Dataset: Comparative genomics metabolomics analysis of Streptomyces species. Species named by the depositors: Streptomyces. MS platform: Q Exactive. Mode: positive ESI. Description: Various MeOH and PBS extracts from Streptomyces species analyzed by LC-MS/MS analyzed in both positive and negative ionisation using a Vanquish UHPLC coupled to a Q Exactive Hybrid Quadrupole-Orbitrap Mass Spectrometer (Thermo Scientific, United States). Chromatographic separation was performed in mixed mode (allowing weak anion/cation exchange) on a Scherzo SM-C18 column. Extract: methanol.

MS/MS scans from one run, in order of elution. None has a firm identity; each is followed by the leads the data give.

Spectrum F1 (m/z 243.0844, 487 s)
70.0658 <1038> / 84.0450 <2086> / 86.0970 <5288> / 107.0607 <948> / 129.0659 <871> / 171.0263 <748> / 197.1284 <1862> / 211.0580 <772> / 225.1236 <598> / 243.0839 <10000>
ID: Mass differences fit CH4O to 211.0580. Fragments with one fitting formula: 107.0607 C6H7N2+, 84.0450 C4H6NO+, 70.0658 C4H8N+. Formula: undetermined. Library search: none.

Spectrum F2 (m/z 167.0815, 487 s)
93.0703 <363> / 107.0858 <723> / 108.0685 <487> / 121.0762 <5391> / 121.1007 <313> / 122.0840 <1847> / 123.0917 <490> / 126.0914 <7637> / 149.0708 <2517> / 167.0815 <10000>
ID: Likely formula C8H10N2O2 ([M+H]+, ion C8H11N2O2+). (p = 0.93).
Fragment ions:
  m/z 93.0703 C7H9+ (loss of CH2N2O2)
  m/z 121.0762 C7H9N2+ (loss of CH2O2)
  m/z 122.0840 C7H10N2+•
  m/z 123.0917 C7H11N2+ (loss of CO2)
  m/z 149.0708 C8H9N2O+ (loss of H2O)
  m/z 167.0815 C8H11N2O2+ (precursor)

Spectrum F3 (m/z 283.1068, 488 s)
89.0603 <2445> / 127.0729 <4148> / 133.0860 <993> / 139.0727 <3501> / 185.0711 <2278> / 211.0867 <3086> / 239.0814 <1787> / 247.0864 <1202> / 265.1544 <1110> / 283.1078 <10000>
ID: Tentative composition C16H15N2O3+. A better scan would help confirm this. (p = 0.80).
Fragment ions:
  m/z 185.0711 C11H9N2O+ (loss of C5H6O2)
  m/z 211.0867 C13H11N2O+ (loss of C3H4O2)
  m/z 239.0814 C14H11N2O2+ (loss of C2H4O)
  m/z 247.0864 C16H11N2O+ (loss of 2 H2O)
  m/z 283.1078 C16H15N2O3+ (precursor)

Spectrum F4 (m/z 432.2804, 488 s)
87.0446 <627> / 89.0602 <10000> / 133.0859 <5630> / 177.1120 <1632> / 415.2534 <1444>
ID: Likely Nonaethylene glycol, OCCOCCOCCOCCOCCOCCOCCOCCOCCO (C18H38O10, [M+NH4]+). (p = 0.88).
Ranked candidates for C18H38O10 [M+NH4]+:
  88% Nonaethylene glycol, OCCOCCOCCOCCOCCOCCOCCOCCOCCO
  12% something else
Fragment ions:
  m/z 87.0446 C4H7O2+
  m/z 89.0602 C4H9O2+ from *CCOCCO
  m/z 133.0859 C6H13O3+ from *CCOCCOCCO
  m/z 177.1120 C8H17O4+ from *CCOCCOCCOCCO
  m/z 415.2534 C18H39O10+ (loss of NH3)

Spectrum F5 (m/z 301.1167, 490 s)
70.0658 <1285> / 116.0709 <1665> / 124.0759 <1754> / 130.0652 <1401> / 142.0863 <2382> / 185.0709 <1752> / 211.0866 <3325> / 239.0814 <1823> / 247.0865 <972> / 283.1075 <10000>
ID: Likely metal adduct ion. (p = 0.53)

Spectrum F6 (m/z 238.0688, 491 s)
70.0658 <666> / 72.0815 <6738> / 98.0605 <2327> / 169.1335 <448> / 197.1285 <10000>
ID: Tentative composition C9H13NNaO5+. This ion alone may not settle the call. Some main peaks are unassigned, so the spectrum may be mixed.

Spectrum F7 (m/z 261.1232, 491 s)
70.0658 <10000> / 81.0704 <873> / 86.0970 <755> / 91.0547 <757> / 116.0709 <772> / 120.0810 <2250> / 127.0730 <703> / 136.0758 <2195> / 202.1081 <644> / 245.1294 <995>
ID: Likely formula C14H16N2O3 ([M+H]+, ion C14H17N2O3+). Likely class: Carboxylic acids and derivatives. (p = 0.75).
Ranked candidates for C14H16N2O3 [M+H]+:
  14% cyclo(tyrosyl-prolyl), O=C1NC(Cc2ccc(O)cc2)C(=O)N2CCCC12
  5% cyclo(-L-Phe-D-6-Hyp), O=C1C(Cc2ccccc2)N=C(O)C2(O)CCCN12
  81% something else
Fragment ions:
  m/z 70.0658 C4H8N+
  m/z 81.0704 C6H9+
  m/z 86.0970 C5H12N+
  m/z 91.0547 C7H7+
  m/z 116.0709 C5H10NO2+
  m/z 120.0810 C8H10N+
  m/z 136.0758 C8H10NO+

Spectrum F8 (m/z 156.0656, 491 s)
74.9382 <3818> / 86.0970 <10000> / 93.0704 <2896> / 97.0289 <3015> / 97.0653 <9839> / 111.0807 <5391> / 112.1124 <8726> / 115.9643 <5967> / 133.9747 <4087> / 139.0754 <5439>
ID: Tentative composition C7H10NO3+. This ion alone may not settle the call. Some main peaks are unassigned, so the spectrum may be mixed.

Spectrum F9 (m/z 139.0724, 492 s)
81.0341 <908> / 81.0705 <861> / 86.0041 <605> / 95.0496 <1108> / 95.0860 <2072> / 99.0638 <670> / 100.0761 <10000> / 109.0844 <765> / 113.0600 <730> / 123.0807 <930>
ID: Formula: undetermined. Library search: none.

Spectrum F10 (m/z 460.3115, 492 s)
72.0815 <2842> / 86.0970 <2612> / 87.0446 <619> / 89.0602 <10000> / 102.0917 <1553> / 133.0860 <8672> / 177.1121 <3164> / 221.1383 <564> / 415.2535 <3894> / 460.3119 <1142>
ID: Tentative composition C20H46NO10+. (p = 0.90).
Fragment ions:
  m/z 87.0446 C4H7O2+
  m/z 89.0602 C4H9O2+
  m/z 133.0860 C6H13O3+
  m/z 177.1121 C8H17O4+
  m/z 221.1383 C10H21O5+
  m/z 415.2535 C18H39O10+ (loss of C2H7N)
  m/z 460.3119 C20H46NO10+ (precursor)

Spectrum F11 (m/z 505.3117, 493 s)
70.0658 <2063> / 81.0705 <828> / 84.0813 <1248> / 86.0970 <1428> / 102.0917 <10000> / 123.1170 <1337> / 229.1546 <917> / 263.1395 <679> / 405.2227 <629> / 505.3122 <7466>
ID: Ranked ion formulas (unconfirmed): C24H45N2O9+ (100% of fragment height). If C24H45N2O9+: main product ions: 405.2227 C18H33N2O8+, 263.1395 C14H19N2O3+, 229.1546 C11H21N2O3+, 123.1170 C9H15+, 102.0917 C5H12NO+, 86.0970 C5H12N+, 84.0813 C5H10N+, 81.0705 C6H9+, 70.0658 C4H8N+. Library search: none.

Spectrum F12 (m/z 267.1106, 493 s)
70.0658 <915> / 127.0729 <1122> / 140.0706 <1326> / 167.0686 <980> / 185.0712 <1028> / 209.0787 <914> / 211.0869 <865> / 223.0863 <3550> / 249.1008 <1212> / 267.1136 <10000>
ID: Tentative composition C16H15N2O2+. (p = 0.75).
Fragment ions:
  m/z 70.0658 C4H8N+
  m/z 140.0706 C7H10NO2+
  m/z 185.0712 C11H9N2O+ (loss of C5H6O)
  m/z 211.0869 C13H11N2O+ (loss of C3H4O)
  m/z 223.0863 C14H11N2O+ (loss of C2H4O)
  m/z 267.1136 C16H15N2O2+ (precursor)

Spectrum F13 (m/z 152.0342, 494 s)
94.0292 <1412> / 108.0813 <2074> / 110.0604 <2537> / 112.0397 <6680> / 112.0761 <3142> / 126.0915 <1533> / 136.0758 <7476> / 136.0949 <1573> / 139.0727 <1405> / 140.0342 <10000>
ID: Composition C7H6NO3+; not identified further. Some main peaks are unassigned, so the spectrum may be mixed.

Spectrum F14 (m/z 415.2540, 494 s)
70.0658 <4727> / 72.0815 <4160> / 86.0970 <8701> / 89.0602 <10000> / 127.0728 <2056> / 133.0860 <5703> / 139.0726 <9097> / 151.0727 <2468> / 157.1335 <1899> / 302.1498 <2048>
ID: Fragments with one fitting formula: 157.1335 C8H17N2O+, 133.0860 C6H13O3+, 89.0602 C4H9O2+, 86.0970 C5H12N+, 72.0815 C4H10N+, 70.0658 C4H8N+. Formula: undetermined. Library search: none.

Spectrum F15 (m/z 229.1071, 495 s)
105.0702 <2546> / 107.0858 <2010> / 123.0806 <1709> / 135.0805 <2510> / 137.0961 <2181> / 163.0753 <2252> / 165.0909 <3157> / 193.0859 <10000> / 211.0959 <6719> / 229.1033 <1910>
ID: Mass differences fit H2O to 211.0959, 2 H2O to 193.0859, CH2O2 + H2O to 165.0909. Fragments with one fitting formula: 137.0961 C9H13O+, 135.0805 C9H11O+, 123.0806 C8H11O+, 107.0858 C8H11+, 105.0702 C8H9+. Formula: undetermined. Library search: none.

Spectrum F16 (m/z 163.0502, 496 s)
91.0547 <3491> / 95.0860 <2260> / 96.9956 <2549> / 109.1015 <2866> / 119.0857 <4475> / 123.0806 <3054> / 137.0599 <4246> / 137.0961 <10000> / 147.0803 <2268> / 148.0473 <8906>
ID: Tentative composition C8H7N2O2+. A better scan would help confirm this. Some main peaks are unassigned, so the spectrum may be mixed.

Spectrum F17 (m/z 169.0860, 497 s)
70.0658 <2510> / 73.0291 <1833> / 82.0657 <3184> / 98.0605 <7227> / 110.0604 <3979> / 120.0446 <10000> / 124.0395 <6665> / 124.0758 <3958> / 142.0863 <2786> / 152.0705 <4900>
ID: Fragments with one fitting formula: 124.0758 C7H10NO+, 124.0395 C6H6NO2+, 110.0604 C6H8NO+, 98.0605 C5H8NO+, 73.0291 C3H5O2+. Formula: undetermined. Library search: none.

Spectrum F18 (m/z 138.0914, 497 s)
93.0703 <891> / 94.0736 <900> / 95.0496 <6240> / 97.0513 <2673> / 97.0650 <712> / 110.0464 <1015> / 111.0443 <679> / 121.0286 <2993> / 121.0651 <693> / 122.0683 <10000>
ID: Composition C8H12NO+; not identified further. Some main peaks are unassigned, so the spectrum may be mixed.

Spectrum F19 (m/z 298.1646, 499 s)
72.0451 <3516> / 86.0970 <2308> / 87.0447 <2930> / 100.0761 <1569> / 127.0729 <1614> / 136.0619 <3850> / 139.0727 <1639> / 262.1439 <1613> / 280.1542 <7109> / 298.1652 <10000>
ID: Tentative composition C15H24NO5+. (p = 0.78).
Fragment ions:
  m/z 72.0451 C3H6NO+
  m/z 86.0970 C5H12N+
  m/z 87.0447 C4H7O2+
  m/z 100.0761 C5H10NO+
  m/z 262.1439 C15H20NO3+ (loss of 2 H2O)
  m/z 280.1542 C15H22NO4+ (loss of H2O)
  m/z 298.1652 C15H24NO5+ (precursor)

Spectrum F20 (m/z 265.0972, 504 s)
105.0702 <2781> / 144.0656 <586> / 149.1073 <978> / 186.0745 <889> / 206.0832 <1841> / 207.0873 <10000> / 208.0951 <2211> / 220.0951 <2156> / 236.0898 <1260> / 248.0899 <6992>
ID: Composition C16H13N2O2+; not identified further. A better scan would help confirm this. Some main peaks are unassigned, so the spectrum may be mixed.

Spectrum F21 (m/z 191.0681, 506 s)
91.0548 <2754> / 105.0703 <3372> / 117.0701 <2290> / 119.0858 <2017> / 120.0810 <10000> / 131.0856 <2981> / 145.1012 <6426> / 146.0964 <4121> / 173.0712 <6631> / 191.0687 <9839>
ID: Fragments with one fitting formula: 119.0858 C9H11+, 105.0703 C8H9+, 91.0548 C7H7+. Formula: undetermined. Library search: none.

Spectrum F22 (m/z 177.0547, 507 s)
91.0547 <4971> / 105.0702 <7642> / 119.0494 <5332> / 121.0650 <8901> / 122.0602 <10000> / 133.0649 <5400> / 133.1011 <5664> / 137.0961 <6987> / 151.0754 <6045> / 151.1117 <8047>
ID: Tentative composition C10H9O3+. Some main peaks are unassigned, so the spectrum may be mixed.

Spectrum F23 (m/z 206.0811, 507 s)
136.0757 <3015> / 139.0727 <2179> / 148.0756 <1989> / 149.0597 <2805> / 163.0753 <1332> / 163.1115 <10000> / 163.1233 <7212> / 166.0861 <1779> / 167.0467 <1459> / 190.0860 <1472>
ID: Tentative composition C11H12NO3+. A better scan would help confirm this. Some main peaks are unassigned, so the spectrum may be mixed.

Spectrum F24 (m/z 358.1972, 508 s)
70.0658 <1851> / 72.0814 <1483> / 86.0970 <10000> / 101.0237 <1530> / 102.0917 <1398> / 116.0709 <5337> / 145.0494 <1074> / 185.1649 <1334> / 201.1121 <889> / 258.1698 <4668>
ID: Likely formula C16H27N3O6 ([M+H]+, ion C16H28N3O6+). (p = 0.87).
Fragment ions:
  m/z 70.0658 C4H8N+
  m/z 72.0814 C4H10N+
  m/z 86.0970 C5H12N+
  m/z 101.0237 C4H5O3+
  m/z 102.0917 C5H12NO+
  m/z 116.0709 C5H10NO2+
  m/z 145.0494 C6H9O4+
  m/z 185.1649 C10H21N2O+
  m/z 201.1121 C10H17O4+
  m/z 258.1698 C13H24NO4+

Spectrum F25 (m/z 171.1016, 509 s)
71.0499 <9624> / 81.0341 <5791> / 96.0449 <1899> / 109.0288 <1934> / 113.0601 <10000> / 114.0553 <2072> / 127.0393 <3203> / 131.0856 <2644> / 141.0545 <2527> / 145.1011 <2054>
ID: Fragments with one fitting formula: 141.0545 C7H9O3+, 127.0393 C6H7O3+, 114.0553 C5H8NO2+, 113.0601 C6H9O2+, 96.0449 C5H6NO+, 81.0341 C5H5O+, 71.0499 C4H7O+. Formula: undetermined. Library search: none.

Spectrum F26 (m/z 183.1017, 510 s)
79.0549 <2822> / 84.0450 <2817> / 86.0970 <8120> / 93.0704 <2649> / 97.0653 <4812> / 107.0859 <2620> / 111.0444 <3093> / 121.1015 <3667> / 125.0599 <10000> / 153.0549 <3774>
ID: Fragments with one fitting formula: 153.0549 C8H9O3+, 125.0599 C7H9O2+, 121.1015 C9H13+, 111.0444 C6H7O2+, 107.0859 C8H11+, 97.0653 C6H9O+, 93.0704 C7H9+, 79.0549 C6H7+. Formula: undetermined. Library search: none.

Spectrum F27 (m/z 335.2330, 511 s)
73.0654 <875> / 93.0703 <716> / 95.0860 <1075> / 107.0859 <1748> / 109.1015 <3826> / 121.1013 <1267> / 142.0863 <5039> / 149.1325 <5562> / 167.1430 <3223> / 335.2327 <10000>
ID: Likely formula C19H30N2O3 ([M+H]+, ion C19H31N2O3+). (p = 0.79).
Fragment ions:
  m/z 73.0654 C4H9O+
  m/z 93.0703 C7H9+
  m/z 95.0860 C7H11+
  m/z 107.0859 C8H11+
  m/z 109.1015 C8H13+
  m/z 121.1013 C9H13+
  m/z 142.0863 C7H12NO2+
  m/z 149.1325 C11H17+
  m/z 167.1430 C11H19O+
  m/z 335.2327 C19H31N2O3+ (precursor)

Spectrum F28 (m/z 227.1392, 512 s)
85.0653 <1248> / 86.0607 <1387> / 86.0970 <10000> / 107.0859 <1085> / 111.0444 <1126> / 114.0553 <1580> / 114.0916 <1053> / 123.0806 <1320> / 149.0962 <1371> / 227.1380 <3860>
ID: Likely formula C11H18N2O3 ([M+H]+, ion C11H19N2O3+). Likely class: Carboxylic acids and derivatives. A better scan would help confirm this. (p = 0.82).
Ranked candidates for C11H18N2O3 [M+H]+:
  7% cyclo(2-Hydroxy-Pro-Leu), CC(C)CC1NC(=O)C2(O)CCCN2C1=O
  4% CC(C)C(NC(=O)C1CCC=CN1)C(=O)O (in silico)
  3% Staphyloamide A, CCC(C)C1NC(=O)C2(O)CCCN2C1=O
  86% something else
Fragment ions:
  m/z 85.0653 C5H9O+
  m/z 86.0607 C4H8NO+
  m/z 86.0970 C5H12N+
  m/z 107.0859 C8H11+
  m/z 111.0444 C6H7O2+
  m/z 114.0553 C5H8NO2+
  m/z 114.0916 C6H12NO+
  m/z 123.0806 C8H11O+
  m/z 149.0962 C10H13O+ (loss of CH6N2O2)
  m/z 227.1380 C11H19N2O3+ (precursor)

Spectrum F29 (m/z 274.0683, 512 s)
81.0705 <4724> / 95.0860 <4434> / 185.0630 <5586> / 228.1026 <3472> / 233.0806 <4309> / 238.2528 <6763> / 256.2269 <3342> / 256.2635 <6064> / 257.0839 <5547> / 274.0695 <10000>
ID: Fragments with one fitting formula: 95.0860 C7H11+, 81.0705 C6H9+. Formula: undetermined. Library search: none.

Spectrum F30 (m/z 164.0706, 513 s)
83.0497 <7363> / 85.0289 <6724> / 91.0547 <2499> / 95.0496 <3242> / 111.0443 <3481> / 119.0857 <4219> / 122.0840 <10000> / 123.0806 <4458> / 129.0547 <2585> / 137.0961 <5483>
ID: Tentative composition C9H10NO2+. A better scan would help confirm this. Some main peaks are unassigned, so the spectrum may be mixed.
